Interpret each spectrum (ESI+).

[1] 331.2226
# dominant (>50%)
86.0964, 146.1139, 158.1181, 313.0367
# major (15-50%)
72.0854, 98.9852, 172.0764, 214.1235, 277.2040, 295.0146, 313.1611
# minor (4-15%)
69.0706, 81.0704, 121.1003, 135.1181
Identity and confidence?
Low-mass fragments fit 135.1181 C10H15+, 86.0964 C5H12N+, 81.0704 C6H9+, 69.0706 C5H9+. No formula scored well. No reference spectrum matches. Eluted at 18.5 min.

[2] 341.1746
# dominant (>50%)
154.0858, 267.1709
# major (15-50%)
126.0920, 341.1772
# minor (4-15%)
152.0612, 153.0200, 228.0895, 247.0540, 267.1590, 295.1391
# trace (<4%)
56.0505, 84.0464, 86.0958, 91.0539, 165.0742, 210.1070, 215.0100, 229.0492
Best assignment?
Tentative composition C21H25O4+. This spectrum alone may not be enough to confirm it. Much of the strong signal is not assigned to this ion. Eluted at 18.3 min.

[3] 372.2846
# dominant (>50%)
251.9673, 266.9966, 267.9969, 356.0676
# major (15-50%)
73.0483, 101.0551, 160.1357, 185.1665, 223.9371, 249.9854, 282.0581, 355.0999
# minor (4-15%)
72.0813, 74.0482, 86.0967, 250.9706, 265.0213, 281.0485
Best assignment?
Tentative composition C19H38N3O4+. Much of the strong signal is not assigned to this ion. Eluted at 18.1 min.

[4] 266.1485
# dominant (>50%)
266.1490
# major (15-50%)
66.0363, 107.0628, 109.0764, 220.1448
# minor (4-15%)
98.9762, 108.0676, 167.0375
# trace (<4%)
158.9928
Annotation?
Mass differences fit CH2O2 to 220.1448. Low-mass fragments fit 109.0764 C6H9N2+. No formula scored well. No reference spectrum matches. Eluted at 18.1 min.

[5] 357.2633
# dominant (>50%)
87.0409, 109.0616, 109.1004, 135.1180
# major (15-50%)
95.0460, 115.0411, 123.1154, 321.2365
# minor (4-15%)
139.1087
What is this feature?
Tentative composition C20H37O5+. Eluted at 18.6 min.

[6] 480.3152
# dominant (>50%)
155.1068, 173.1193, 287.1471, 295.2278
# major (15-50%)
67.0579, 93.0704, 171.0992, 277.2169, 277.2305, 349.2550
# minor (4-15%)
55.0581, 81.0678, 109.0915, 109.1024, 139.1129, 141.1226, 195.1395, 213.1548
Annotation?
Ion formula C23H46NO9+; adduct and structure open. Eluted at 18.5 min.

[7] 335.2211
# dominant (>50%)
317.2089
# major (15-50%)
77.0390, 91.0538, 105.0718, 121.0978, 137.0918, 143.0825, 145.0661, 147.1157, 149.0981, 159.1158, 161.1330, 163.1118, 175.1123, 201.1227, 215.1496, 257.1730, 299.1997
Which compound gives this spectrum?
C20H31O4+; most likely C20H30O4 as [M+H]+. No structure assigned. Eluted at 18.7 min.

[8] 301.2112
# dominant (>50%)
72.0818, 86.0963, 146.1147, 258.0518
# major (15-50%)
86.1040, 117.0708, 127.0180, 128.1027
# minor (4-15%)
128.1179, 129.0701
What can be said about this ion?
Tentative composition C15H29N2O4+. Eluted at 18.2 min.

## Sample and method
Source given for the study: vinegar
Mass spectrometer: Agilent 5977B,  TripleTOF5600
Run details: material: commercial vinegar
Data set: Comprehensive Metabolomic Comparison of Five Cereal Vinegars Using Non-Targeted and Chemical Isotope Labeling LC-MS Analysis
